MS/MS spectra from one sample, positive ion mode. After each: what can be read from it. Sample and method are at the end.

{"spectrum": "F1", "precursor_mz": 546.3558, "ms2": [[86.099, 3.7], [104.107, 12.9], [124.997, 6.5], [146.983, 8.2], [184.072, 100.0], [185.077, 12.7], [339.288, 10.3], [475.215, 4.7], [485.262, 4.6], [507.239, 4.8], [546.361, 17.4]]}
Likely the lipid LPC 20:3 (C28H52NO7P, [M+H]+). It comes off at 428 s.
Peak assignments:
- 546.361 C28H53NO7P+ (precursor)
- 339.288 C21H39O3+
- 184.072 C5H15NO4P+
- 146.983 C4H4O4P+
- 104.107 C5H14NO+

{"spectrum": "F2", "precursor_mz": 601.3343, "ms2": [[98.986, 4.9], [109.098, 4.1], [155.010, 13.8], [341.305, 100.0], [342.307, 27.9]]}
Likely the lipid LPI 18:0 (C27H53O12P, [M+H]+). It comes off at 444 s.
Peak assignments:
- 341.305 C21H41O3+
- 155.010 C3H8O5P+

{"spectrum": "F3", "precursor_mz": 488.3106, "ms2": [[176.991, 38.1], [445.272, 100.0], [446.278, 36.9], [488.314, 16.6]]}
The ion is C23H48NNaO6P+. This scan alone may not settle the call. It comes off at 468 s.

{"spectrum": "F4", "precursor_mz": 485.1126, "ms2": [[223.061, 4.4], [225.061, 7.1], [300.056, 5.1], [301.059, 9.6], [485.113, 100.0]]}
Likely siloxane background ion. This scan alone may not settle the call. It comes off at 497 s.

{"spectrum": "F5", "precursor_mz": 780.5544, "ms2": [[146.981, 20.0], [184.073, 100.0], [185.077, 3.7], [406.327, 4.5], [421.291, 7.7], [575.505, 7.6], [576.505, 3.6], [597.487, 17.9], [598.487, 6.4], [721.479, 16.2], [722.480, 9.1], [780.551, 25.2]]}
Tentative composition C42H80NNaO8P+. Likely class: Glycerophospholipids. It comes off at 541 s.
Peak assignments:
- 780.551 C42H80NNaO8P+ (precursor)
- 721.479 C39H71NaO8P+ (loss of C3H9N)
- 421.291 C23H42NaO5+
- 406.327 C23H45NNaO3+
- 146.981 C2H5NaO4P+

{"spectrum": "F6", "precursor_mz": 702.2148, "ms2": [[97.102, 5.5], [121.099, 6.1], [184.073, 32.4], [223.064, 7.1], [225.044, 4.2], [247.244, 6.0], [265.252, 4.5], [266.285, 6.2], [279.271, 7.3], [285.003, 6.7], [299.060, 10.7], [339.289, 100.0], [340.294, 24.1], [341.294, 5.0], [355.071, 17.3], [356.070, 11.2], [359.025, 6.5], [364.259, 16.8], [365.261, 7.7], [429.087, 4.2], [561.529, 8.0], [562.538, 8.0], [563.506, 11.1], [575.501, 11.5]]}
Likely siloxane background ion. This scan alone may not settle the call. It comes off at 604 s.

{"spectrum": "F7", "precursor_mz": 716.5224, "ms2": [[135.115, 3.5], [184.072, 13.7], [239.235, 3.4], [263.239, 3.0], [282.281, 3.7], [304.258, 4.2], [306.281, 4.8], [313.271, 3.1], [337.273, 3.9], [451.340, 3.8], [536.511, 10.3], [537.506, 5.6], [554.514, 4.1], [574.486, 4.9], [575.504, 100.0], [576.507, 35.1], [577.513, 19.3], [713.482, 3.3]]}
The ion is C39H75NO8P+. Likely class: Glycerophospholipids. This scan alone may not settle the call. It comes off at 606 s.
Peak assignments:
- 575.504 C37H67O4+ (loss of C2H8NO4P)
- 554.514 C34H68NO4+ (loss of C5H7O4P)
- 184.072 C5H15NO4P+

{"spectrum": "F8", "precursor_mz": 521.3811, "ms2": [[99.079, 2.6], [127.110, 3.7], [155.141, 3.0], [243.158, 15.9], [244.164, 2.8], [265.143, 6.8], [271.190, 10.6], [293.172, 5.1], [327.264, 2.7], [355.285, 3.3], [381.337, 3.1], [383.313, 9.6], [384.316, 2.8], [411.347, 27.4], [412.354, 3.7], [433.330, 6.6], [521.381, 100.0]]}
Tentative composition C29H54NaO6+. It comes off at 650 s.
Peak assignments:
- 521.381 C29H54NaO6+ (precursor)
- 411.347 C25H47O4+ (loss of C4H7NaO2)
- 383.313 C21H44NaO4+ (loss of C8H10O2)
- 381.337 C24H45O3+ (loss of C5H9NaO3)
- 355.285 C21H39O4+ (loss of C8H15NaO2)
- 327.264 C21H36NaO+ (loss of C8H18O5)
- 293.172 C15H26NaO4+
- 271.190 C15H27O4+
- 265.143 C15H21O4+
- 243.158 C13H23O4+

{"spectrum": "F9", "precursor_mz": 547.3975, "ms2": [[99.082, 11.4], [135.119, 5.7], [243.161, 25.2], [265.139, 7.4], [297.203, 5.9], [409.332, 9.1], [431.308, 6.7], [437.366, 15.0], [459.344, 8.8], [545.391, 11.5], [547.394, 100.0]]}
The ion is C31H56NaO6+. This scan alone may not settle the call. It comes off at 655 s.

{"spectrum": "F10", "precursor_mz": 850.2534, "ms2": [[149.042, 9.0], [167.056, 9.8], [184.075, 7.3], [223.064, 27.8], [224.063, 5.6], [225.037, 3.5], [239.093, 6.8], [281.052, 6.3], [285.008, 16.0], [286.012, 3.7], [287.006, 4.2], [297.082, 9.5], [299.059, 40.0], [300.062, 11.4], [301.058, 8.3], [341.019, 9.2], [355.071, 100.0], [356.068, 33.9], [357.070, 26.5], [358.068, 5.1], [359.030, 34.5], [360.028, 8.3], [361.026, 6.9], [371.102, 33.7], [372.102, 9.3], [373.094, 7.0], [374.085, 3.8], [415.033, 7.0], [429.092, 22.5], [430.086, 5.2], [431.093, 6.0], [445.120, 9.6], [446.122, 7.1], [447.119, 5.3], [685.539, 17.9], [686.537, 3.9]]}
Likely siloxane background ion. It comes off at 658 s.

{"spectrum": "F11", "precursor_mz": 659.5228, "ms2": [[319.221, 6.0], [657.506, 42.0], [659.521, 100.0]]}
The ion is C39H72NaO6+. This scan alone may not settle the call. It comes off at 662 s.

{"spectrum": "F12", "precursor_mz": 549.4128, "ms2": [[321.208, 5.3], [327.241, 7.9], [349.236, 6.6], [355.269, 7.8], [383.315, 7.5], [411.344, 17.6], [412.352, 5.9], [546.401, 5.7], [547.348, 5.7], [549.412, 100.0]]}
Tentative composition C31H58NaO6+. It comes off at 671 s.
Peak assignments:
- 549.412 C31H58NaO6+ (precursor)
- 383.315 C23H43O4+ (loss of C8H15NaO2)
- 349.236 C19H34NaO4+

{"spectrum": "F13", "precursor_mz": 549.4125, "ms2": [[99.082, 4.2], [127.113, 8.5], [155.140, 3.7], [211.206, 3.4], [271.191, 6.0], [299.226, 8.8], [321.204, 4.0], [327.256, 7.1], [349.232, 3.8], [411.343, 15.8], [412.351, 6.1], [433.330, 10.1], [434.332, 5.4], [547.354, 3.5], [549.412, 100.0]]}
The ion is C31H58NaO6+. This scan alone may not settle the call. It comes off at 673 s.

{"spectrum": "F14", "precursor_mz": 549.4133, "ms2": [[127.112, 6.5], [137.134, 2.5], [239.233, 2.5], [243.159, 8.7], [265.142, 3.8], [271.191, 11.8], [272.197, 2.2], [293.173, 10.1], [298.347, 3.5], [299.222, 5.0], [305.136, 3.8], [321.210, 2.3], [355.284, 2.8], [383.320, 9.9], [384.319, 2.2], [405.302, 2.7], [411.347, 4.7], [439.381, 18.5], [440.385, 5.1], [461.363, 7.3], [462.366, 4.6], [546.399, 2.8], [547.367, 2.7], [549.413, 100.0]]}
The ion is C31H58NaO6+. Likely class: Glycerolipids. It comes off at 678 s.
Peak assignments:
- 549.413 C31H58NaO6+ (precursor)
- 461.363 C29H49O4+ (loss of C2H9NaO2)
- 411.347 C25H47O4+ (loss of C6H11NaO2)
- 355.284 C21H39O4+ (loss of C10H19NaO2)
- 299.222 C17H31O4+
- 271.191 C15H27O4+
- 243.159 C13H23O4+
- 127.112 C8H15O+

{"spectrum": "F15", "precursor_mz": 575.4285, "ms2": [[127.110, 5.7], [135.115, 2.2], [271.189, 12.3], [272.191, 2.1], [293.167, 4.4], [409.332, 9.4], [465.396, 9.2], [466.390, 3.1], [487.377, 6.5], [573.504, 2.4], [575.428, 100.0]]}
Likely formula C33H60O6 ([M+Na]+, ion C33H60NaO6+). Likely class: Glycerolipids. This scan alone may not settle the call. It comes off at 678 s.
Peak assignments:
- 575.428 C33H60NaO6+ (precursor)
- 409.332 C25H45O4+ (loss of C8H15NaO2)

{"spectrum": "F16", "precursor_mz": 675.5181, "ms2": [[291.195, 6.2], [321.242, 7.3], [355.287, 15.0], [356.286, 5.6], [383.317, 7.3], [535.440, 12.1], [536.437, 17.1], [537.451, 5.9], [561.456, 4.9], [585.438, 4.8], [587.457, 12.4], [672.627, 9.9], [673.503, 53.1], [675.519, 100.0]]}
Tentative composition C39H72NaO7+. This scan alone may not settle the call. It comes off at 684 s.

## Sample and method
Source given for the study: food metagenome
Instrument: maXis
Preparation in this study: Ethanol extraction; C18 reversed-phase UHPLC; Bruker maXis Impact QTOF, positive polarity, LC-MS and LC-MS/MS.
Sample metadata: setting: New York food; extract: ethanol; method: C18 RP-UHPLC, maXis Impact, positive mode; food: Fish baked; material: food
Data set: UrbanizationGradient Foods
Accession: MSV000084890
